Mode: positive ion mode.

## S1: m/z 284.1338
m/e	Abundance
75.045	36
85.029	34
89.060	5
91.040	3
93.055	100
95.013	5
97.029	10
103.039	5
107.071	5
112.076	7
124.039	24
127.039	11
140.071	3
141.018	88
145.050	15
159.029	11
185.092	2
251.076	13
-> Best ion formula, uncertain: C10H22NO8+. This scan alone may not settle the call. Estimated probability 0.89. Observed at 41 s.

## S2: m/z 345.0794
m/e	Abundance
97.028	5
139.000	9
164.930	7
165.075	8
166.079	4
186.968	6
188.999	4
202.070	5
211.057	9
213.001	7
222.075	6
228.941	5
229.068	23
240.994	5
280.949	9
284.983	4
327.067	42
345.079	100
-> Ion formula C12H18NaO10+; adduct and structure open. This scan alone may not settle the call. Observed at 44 s.

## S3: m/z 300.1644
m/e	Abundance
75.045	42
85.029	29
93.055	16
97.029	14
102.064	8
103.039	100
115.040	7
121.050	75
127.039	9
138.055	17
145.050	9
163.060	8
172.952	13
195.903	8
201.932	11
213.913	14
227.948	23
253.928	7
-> Ranked ion formulas (unconfirmed): C11H26NO8+ (65% of fragment height). Low-mass fragments fit 103.039 C4H7O3+, 85.029 C4H5O2+, 75.045 C3H7O2+. Observed at 44 s.

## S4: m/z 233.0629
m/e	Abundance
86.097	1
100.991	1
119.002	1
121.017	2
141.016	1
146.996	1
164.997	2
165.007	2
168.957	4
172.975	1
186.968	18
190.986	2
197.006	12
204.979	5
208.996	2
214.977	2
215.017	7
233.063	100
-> Best ion formula, uncertain: C7H14NaO7+. Another ion of the same compound would help confirm this. Observed at 45 s.

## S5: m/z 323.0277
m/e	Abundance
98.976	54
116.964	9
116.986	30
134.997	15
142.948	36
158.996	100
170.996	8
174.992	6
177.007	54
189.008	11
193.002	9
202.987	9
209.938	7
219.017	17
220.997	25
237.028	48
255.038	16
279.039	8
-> Probably not a sample metabolite as such: calcium adduct ion, CaC9H15O10+. Estimated probability 0.56. Observed at 46 s.

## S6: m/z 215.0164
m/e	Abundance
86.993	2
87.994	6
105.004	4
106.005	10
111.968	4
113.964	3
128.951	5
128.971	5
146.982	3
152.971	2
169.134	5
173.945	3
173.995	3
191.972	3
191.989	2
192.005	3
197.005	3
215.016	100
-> Ion formula C6H8NaO7+; adduct and structure open. This scan alone may not settle the call. Observed at 46 s.

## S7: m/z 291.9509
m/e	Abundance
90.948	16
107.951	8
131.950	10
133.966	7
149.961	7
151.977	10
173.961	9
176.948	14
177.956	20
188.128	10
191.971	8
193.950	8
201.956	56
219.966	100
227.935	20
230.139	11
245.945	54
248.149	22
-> Reads as inorganic or metal-containing ion. Estimated probability 0.80. Observed at 47 s.

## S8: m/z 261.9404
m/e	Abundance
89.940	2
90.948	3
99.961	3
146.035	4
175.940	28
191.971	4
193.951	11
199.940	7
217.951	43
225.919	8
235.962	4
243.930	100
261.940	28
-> Reads as inorganic or metal-containing ion. Estimated probability 0.80. Observed at 47 s.

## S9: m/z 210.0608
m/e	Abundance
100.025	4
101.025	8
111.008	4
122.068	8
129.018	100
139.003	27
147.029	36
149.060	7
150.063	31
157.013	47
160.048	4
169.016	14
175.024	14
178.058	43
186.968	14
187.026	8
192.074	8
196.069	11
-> Peaks explained: 175.024 C6H7O6+, 157.013 C6H5O5+, 147.029 C5H7O5+, 129.018 C5H5O4+. [M+NH4]+ of C6H8O7; best candidate, uncertain: Citric acid, O=C(O)CC(O)(CC(=O)O)C(=O)O. Likely class: Carboxylic acids and derivatives. Estimated probability 0.64. Observed at 47 s.
Ranked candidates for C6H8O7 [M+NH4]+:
  0.64 Citric acid, O=C(O)CC(O)(CC(=O)O)C(=O)O
  0.11 2-(dioxiran-3-ylmethyl)-2-hydroxybutanedioic acid, O=C(O)CC(O)(CC1OO1)C(=O)O
  0.05 2-[(3R)-3,5,5-trihydroxy-2-oxooxolan-3-yl]acetic acid, O=C(O)CC1(O)CC(O)(O)OC1=O
  0.03 1-hydroxypropane-1,1,3-tricarboxylic acid, O=C(O)CCC(O)(C(=O)O)C(=O)O
  0.17 not listed

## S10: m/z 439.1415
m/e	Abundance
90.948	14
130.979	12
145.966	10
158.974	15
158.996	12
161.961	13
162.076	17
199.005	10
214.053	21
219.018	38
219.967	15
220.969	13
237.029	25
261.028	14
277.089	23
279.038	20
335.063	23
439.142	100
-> Losses from the precursor: C6H10O5 to 277.089. Observed at 48 s.

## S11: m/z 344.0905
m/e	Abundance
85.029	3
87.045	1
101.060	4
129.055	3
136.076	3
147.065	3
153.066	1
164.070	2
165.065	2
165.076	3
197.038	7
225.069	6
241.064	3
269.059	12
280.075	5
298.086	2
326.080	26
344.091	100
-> Main product ions: 326.080 C13H16N3O5S+, 280.075 C12H14N3O3S+, 269.059 C11H13N2O4S+, 225.069 C10H13N2O2S+, 197.038 C8H9N2O2S+, 101.060 C5H9O2+. C13H18N3O6S+; most likely C13H17N3O6S as [M+H]+. No structure assigned. Estimated probability 0.73. Observed at 49 s.

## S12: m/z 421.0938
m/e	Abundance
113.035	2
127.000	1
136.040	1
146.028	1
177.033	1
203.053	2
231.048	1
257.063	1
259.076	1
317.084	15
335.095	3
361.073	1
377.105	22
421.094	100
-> Peaks explained: 377.105 C13H22NaO11+, 335.095 C11H20NaO10+, 317.084 C11H18NaO9+, 231.048 C7H12NaO7+, 203.053 C6H12NaO6+, 127.000 C3H4NaO4+. C14H22NaO13+; most likely C14H22O13 as [M+Na]+. No structure assigned. Estimated probability 0.79. Observed at 49 s.

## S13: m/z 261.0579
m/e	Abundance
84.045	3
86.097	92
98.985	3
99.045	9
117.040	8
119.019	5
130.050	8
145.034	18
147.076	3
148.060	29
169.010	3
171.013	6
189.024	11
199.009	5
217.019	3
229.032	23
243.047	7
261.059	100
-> Losses from the precursor: CH4O to 229.032. Low-mass fragments fit 130.050 C5H8NO3+, 99.045 C5H7O2+. Observed at 49 s.

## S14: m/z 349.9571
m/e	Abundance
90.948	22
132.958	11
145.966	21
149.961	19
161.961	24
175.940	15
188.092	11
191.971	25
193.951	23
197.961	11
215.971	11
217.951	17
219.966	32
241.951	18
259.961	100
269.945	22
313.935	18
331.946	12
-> Reads as inorganic or metal-containing ion. Estimated probability 0.80. Observed at 50 s.

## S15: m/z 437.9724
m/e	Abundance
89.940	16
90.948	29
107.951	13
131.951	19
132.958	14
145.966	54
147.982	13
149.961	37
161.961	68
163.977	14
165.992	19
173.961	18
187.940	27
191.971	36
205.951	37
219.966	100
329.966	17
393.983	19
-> Reads as inorganic or metal-containing ion. Estimated probability 0.80. Observed at 50 s.

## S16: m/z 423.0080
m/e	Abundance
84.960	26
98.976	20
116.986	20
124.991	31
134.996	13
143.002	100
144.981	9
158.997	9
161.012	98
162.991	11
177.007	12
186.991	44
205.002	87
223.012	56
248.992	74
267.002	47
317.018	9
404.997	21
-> Reads as metal adduct ion. Estimated probability 0.62. Observed at 50 s.

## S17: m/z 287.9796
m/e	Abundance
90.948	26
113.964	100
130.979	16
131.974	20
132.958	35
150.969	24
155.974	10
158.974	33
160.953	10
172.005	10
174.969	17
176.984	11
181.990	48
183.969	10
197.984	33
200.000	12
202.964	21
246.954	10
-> Reads as inorganic or metal-containing ion. Estimated probability 0.80. Observed at 52 s.

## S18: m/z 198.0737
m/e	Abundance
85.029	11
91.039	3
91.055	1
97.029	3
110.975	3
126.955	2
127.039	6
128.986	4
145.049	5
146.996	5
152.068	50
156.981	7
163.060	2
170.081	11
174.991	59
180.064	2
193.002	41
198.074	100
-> C7H13NNaO4+; most likely C7H13NO4 as [M+Na]+. No structure assigned. Observed at 53 s.

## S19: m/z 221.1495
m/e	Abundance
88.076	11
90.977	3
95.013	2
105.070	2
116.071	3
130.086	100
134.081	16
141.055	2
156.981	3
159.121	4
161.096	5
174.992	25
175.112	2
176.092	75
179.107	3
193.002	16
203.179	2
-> C9H21N2O4+; most likely C9H17NO4 as [M+NH4]+. No structure assigned. Likely class: Carboxylic acids and derivatives. Estimated probability 0.85. Observed at 53 s.

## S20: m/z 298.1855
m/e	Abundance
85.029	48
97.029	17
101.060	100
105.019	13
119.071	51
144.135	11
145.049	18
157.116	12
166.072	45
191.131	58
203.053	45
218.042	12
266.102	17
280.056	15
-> Ranked ion formulas (unconfirmed): C12H28NO7+ (43% of fragment height). Low-mass fragments fit 119.071 C5H11O3+, 101.060 C5H9O2+, 85.029 C4H5O2+. Observed at 54 s.

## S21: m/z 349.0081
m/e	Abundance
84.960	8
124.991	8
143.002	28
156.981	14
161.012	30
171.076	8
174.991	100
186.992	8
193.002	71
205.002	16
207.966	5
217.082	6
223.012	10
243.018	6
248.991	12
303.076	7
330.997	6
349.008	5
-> Reads as metal adduct ion. Estimated probability 0.57. Observed at 54 s.

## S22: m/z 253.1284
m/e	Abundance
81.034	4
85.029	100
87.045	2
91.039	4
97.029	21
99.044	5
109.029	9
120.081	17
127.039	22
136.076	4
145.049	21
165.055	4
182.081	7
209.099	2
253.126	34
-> Ranked ion formulas (unconfirmed): C10H21O7+ (67% of fragment height); C11H17N4O3+ (81% of fragment height). If right, neutral C10H20O7, [M+H]+. Assuming C10H21O7+: fragment formulas: 127.039 C6H7O3+, 97.029 C5H5O2+, 85.029 C4H5O2+. Observed at 55 s.

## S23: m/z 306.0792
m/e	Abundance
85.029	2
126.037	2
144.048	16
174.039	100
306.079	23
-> Best ion formula, uncertain: C10H13N5NaO5+. Another ion of the same compound would help confirm this. Estimated probability 0.52. Observed at 55 s.

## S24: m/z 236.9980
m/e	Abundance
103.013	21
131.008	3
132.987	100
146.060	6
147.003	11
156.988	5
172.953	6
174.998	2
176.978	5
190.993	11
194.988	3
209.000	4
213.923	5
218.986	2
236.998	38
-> Reads as inorganic or metal-containing ion. This scan alone may not settle the call. Estimated probability 0.78. Observed at 55 s.

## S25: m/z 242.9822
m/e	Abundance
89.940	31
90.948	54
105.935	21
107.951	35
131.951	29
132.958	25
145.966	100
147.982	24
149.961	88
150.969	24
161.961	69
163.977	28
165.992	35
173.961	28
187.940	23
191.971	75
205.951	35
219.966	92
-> Reads as inorganic or metal-containing ion. Estimated probability 0.80. Observed at 57 s.

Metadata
Organism: Stachytarpheta cayennensis
MS platform: Q Exactive
Latitude and longitude as deposited: 21.62 N, 158.02 W
Extract: methanol-water (4:1)
Method: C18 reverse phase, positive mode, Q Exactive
Material: plant
Data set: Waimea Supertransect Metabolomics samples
